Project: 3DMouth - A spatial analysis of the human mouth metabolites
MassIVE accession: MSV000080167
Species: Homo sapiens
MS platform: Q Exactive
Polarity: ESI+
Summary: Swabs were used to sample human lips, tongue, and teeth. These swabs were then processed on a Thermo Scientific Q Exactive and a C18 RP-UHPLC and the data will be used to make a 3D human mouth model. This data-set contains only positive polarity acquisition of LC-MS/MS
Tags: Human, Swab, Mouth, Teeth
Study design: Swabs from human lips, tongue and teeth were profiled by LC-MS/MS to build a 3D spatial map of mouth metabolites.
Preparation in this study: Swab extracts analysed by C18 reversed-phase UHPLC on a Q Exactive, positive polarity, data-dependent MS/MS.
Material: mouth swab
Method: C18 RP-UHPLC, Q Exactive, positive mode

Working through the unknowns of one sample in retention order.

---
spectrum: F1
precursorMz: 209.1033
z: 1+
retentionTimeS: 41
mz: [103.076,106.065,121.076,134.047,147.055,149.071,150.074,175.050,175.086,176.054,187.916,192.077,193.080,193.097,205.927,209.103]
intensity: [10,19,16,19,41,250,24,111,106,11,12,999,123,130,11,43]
ion: [null,null,null,null,"C8H7N2O+ (loss of CH6N2O)","C8H9N2O+ (loss of CH4N2O)",null,null,null,null,null,"C9H10N3O2+ (loss of NH3)",null,null,null,"C9H13N4O2+ (precursor)"]
Result: Ion C9H13N4O2+, likely [M+H]+ of C9H12N4O2; structure open. (p = 0.72).
Candidates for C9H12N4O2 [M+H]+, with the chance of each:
[3-(carbamoylamino)-4-methylphenyl]urea, Cc1ccc(NC(N)=O)cc1NC(N)=O 41%
[3-(carbamoylamino)-2-methylphenyl]urea, Cc1c(NC(N)=O)cccc1NC(N)=O 3%
other 56%

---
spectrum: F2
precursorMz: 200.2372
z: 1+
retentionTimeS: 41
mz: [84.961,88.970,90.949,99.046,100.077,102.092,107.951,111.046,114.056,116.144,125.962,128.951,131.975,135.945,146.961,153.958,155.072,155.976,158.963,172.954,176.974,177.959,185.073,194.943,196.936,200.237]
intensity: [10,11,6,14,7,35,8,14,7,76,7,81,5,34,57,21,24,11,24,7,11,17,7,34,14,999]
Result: Ion formula C13H30N+; adduct and structure open. A better scan would help confirm this.

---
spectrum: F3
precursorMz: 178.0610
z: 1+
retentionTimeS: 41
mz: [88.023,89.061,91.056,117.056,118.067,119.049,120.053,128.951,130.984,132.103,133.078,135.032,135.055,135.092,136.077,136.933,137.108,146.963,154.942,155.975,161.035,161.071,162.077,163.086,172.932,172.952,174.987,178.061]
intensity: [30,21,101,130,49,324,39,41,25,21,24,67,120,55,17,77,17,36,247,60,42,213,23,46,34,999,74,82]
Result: Ion formula C8H8N3O2+; adduct and structure open. Some main peaks are unassigned, so the spectrum may be mixed.

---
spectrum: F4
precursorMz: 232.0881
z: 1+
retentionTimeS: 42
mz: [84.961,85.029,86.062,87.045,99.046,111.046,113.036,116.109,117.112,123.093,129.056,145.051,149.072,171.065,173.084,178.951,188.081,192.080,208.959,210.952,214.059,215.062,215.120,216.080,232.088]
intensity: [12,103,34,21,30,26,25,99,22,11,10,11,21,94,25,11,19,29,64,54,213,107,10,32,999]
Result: Neutral losses: NH3 to 215.062. Small ions: 123.093 C7H11N2+, 87.045 C4H7O2+, 86.062 C4H8NO+.

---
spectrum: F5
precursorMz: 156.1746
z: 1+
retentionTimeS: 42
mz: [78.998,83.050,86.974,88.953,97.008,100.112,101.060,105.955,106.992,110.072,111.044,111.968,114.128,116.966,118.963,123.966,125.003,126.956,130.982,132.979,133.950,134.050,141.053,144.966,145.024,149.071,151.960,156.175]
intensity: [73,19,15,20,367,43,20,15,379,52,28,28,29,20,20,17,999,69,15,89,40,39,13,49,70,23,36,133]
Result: Ion formula C10H22N+; adduct and structure open. Some main peaks are unassigned, so the spectrum may be mixed.

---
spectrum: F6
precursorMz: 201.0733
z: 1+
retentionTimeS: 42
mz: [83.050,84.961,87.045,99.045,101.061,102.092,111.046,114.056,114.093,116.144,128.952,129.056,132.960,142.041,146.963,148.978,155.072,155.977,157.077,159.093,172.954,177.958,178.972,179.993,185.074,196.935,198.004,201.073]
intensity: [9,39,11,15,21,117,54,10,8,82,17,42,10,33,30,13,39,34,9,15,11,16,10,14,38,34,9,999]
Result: Best ion formula, uncertain: C7H14NaO5+. This spectrum alone may not be enough to confirm it.

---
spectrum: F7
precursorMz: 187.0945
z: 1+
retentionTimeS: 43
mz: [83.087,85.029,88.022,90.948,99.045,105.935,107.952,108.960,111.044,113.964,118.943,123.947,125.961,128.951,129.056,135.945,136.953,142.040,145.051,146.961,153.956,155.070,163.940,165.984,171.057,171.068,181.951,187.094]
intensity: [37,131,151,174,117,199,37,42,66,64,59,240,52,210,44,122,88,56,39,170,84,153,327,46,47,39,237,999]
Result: Likely inorganic or metal-containing ion. (p = 0.80)

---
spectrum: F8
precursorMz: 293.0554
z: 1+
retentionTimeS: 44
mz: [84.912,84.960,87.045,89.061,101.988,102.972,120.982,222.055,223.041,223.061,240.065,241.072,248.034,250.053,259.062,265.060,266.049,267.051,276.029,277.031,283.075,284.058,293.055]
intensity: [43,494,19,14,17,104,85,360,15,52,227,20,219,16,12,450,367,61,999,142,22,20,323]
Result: Reads as iron adduct ion (FeC10H18N2O3Na+). (p = 0.80)
